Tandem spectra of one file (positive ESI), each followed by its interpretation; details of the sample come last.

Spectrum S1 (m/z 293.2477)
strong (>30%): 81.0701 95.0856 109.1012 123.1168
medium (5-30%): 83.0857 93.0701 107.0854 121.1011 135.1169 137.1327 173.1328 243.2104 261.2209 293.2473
A weak lead: FA 18:3 methyl ester, C19H32O2, [M+H]+. Estimated probability 0.54. RT = 8.0 min.
Annotated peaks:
- 81.0701 = C6H9+
- 83.0857 = C6H11+
- 93.0701 = C7H9+
- 95.0856 = C7H11+
- 107.0854 = C8H11+
- 109.1012 = C8H13+
- 121.1011 = C9H13+
- 123.1168 = C9H15+
- 135.1169 = C10H15+
- 137.1327 = C10H17+
- 243.2104 = C18H27+ (CH6O2 lost)
- 261.2209 = C18H29O+ (CH4O lost)
- 293.2473 = precursor

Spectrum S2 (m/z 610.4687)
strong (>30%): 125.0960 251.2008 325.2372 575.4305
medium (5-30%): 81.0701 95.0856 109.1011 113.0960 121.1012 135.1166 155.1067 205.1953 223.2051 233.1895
Best ion formula, uncertain: C35H64NO7+. RT = 8.3 min.
Annotated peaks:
- 81.0701 = C6H9+
- 95.0856 = C7H11+
- 109.1011 = C8H13+
- 113.0960 = C7H13O+
- 121.1012 = C9H13+
- 125.0960 = C8H13O+
- 135.1166 = C10H15+
- 155.1067 = C9H15O2+
- 205.1953 = C15H25+
- 223.2051 = C15H27O+
- 233.1895 = C16H25O+
- 251.2008 = C16H27O2+
- 325.2372 = C19H33O4+
- 575.4305 = C35H59O6+ (H2O + NH3 lost)

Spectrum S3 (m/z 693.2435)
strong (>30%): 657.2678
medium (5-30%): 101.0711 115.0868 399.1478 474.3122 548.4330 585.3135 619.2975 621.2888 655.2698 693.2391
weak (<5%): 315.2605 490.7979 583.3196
Losses from the precursor: HCl to 657.2678. By mass alone: 115.0868 C5H11N2O+, 101.0711 C4H9N2O+. RT = 8.3 min

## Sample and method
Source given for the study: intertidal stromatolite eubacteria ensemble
MS platform: Q Exactive
Preparation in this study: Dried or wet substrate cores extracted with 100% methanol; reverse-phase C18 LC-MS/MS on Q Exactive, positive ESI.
Sample: method: C18 reverse phase, positive ESI, Q Exactive; extract: methanol (100%); material: stromatolite substrate core; core depth: top
Study: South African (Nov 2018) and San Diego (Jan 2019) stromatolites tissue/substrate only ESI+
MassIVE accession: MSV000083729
